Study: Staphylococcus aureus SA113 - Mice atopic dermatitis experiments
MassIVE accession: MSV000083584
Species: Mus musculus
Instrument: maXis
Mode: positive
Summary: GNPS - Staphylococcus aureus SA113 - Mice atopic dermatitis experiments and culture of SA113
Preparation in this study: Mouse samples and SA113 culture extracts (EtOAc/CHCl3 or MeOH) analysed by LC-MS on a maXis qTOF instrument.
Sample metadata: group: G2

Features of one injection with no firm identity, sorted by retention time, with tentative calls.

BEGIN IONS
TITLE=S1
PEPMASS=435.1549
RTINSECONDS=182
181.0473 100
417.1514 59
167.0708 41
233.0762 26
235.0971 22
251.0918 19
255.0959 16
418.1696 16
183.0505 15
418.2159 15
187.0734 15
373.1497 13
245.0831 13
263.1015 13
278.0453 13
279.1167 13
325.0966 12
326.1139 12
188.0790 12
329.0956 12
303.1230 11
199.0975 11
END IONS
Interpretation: Mass differences fit H2O to 417.1514, C6H12O6 to 255.0959.

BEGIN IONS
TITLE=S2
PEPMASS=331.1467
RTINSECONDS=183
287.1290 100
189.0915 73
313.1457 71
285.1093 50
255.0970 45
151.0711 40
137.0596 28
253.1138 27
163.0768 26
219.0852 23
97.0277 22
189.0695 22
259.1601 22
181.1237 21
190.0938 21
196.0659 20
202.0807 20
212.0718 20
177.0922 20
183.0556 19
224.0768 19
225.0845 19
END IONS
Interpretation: Mass differences fit C2H6O to 285.1093.

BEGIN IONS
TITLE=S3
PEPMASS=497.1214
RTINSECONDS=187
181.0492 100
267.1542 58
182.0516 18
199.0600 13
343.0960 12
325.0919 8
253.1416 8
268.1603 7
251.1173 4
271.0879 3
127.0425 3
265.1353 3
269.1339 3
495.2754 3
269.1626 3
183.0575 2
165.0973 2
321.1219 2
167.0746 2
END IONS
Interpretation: Ion formula probably C22H25O13+. The call may need more than this one scan.
Annotated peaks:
325.0919 C15H17O8+
253.1416 C14H21O4+
199.0600 C9H11O5+
181.0492 C9H9O4+

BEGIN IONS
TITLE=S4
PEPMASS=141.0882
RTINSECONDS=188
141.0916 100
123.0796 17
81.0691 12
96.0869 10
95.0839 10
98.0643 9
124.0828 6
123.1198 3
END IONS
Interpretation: C8H13O2+; most likely C8H12O2 as [M+H]+. No structure assigned.

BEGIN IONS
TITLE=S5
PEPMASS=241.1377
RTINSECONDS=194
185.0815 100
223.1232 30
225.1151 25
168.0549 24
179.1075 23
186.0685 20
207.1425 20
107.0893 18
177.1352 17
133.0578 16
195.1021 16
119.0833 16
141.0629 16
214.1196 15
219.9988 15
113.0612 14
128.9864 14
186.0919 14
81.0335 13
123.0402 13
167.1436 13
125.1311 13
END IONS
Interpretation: Small ions: 125.1311 C9H17+.

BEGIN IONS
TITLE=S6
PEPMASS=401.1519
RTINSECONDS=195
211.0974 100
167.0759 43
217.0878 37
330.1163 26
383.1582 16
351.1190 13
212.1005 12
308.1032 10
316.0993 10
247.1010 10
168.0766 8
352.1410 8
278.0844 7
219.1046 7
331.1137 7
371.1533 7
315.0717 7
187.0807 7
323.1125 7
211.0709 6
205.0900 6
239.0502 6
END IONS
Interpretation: Candidate ion formulas, none certain: C21H25N2O4S+ (91% of fragment height).

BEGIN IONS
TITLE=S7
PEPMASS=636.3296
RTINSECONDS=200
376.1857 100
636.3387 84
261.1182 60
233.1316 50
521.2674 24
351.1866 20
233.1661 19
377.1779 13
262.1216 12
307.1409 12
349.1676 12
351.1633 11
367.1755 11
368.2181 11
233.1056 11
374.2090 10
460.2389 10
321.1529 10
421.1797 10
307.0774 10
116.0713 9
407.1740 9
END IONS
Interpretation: C34H46N5O7+; most likely C34H45N5O7 as [M+H]+. No structure assigned. A better scan would help confirm this.
Annotated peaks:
636.3387 C34H46N5O7+ (precursor)
521.2674 C30H37N2O6+
421.1797 C24H25N2O5+
407.1740 C22H23N4O4+
377.1779 C24H25O4+
307.1409 C14H19N4O4+
261.1182 C9H17N4O5+
233.1661 C14H21N2O+
233.1316 C18H17+
116.0713 C5H10NO2+

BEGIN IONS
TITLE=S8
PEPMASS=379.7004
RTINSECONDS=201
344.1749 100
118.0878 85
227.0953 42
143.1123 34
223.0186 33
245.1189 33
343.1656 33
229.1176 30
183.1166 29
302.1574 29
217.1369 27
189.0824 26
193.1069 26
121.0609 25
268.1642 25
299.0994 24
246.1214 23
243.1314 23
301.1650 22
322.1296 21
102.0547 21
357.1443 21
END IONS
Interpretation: Small ions: 118.0878 C5H12NO2+, 102.0547 C4H8NO2+.

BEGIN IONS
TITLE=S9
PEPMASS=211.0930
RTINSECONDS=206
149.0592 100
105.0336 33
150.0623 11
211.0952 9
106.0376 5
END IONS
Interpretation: Likely 2-(2-Hydroxyethoxy)ethyl benzoate, O=C(OCCOCCO)c1ccccc1 (C11H14O4, [M+H]+).
Annotated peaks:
211.0952 C11H15O4+ (precursor)
149.0592 C9H9O2+ (C2H6O2 lost)
105.0336 C7H5O+ benzoyl
Possible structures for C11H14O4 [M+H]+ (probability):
76% 2-(2-Hydroxyethoxy)ethyl benzoate, O=C(OCCOCCO)c1ccccc1
24% not listed

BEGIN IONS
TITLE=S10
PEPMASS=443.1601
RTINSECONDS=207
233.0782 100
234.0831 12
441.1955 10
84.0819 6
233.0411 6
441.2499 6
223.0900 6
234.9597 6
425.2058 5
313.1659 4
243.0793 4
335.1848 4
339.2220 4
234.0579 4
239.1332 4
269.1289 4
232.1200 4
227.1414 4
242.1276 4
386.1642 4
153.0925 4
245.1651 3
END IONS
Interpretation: Tentatively 2-(2-Hydroxyethoxy)ethyl benzoate, O=C(OCCOCCO)c1ccccc1 (C11H14O4, [2M+Na]+). Another ion of the same compound would help confirm this.
Annotated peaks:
233.0782 C11H14NaO4+

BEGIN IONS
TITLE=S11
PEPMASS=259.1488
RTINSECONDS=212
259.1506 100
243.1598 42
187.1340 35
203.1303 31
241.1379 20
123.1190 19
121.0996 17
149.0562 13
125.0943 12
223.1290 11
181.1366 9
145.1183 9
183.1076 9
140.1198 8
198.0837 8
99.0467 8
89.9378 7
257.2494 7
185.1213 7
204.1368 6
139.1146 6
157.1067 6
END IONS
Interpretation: Mass differences fit 2 H2O to 223.1290.

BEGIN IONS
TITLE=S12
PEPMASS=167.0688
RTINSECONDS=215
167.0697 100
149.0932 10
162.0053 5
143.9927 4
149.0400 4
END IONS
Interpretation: Ion formula probably C9H11O3+.

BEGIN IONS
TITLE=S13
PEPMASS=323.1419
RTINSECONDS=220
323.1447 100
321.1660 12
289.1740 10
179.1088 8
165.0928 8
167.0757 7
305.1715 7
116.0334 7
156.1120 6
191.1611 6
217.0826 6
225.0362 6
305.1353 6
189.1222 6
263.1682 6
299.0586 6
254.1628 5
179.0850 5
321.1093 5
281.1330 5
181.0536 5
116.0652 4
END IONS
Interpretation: Mass differences fit H2O to 305.1353, C2H2O to 281.1330. Small ions: 116.0334 C4H6NO3+.

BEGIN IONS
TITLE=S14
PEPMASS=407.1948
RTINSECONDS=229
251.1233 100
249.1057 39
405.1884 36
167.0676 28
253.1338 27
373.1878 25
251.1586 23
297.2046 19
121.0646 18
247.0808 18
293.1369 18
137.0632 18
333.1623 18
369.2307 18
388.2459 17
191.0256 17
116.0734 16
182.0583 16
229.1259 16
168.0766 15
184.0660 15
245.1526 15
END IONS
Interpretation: No annotation.

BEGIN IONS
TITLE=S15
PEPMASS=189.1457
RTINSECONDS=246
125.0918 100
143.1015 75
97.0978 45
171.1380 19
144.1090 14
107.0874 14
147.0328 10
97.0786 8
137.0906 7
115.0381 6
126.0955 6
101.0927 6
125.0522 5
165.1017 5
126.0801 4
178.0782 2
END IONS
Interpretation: Mass differences fit H2O to 171.1380.

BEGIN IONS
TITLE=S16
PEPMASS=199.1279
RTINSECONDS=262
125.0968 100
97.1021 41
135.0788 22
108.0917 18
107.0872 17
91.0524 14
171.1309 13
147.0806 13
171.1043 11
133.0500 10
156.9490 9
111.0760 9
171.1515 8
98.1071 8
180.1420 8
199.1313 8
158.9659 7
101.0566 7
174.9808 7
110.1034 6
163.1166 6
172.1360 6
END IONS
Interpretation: Small ions: 107.0872 C8H11+, 97.1021 C7H13+.

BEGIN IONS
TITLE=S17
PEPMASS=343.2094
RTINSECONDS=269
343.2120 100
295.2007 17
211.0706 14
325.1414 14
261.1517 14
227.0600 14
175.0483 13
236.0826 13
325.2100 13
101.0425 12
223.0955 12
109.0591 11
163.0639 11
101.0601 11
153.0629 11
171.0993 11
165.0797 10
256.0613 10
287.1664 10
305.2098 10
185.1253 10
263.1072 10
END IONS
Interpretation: Ion formula probably C18H31O6+. The call may need more than this one scan. Much of the strong signal is not assigned to this ion.

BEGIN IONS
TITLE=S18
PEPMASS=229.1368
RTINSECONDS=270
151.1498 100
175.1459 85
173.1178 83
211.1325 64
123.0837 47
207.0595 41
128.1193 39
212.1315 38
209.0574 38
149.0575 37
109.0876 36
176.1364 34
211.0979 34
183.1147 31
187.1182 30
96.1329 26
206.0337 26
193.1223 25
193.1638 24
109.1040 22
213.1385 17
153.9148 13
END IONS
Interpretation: Mass differences fit HCl to 193.1638. Small ions: 151.1498 C11H19+.

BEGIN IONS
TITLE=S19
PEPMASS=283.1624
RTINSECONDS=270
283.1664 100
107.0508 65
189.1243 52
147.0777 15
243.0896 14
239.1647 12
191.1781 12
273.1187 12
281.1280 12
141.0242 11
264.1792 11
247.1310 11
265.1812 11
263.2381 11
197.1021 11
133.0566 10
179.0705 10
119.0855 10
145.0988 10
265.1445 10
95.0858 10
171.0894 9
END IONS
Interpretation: Candidate ion formulas, none certain: C14H23N2O4+ (47% of fragment height).

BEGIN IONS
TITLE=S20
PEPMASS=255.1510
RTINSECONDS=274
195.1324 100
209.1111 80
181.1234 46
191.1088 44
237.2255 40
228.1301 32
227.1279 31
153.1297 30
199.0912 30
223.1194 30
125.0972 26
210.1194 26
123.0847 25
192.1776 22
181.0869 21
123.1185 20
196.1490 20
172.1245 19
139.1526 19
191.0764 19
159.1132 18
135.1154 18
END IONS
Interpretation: Mass differences fit C2H6O to 209.1111, C4H8 to 199.0912, C2H4O2 to 195.1324. Small ions: 123.1185 C9H15+.

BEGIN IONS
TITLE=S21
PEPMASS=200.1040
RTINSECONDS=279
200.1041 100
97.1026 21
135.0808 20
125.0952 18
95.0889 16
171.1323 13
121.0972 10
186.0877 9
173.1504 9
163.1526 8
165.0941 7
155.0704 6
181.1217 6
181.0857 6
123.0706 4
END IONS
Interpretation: Small ions: 97.1026 C7H13+. Candidate ion formulas, none certain: C13H14NO+ (30% of fragment height).

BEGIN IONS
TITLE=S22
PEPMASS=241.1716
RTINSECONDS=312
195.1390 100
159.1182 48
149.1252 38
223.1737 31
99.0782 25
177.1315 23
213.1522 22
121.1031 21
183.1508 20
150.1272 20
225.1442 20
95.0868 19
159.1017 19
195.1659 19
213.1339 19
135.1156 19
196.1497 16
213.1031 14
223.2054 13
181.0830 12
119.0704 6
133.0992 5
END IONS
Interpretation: Small ions: 121.1031 C9H13+, 95.0868 C7H11+.
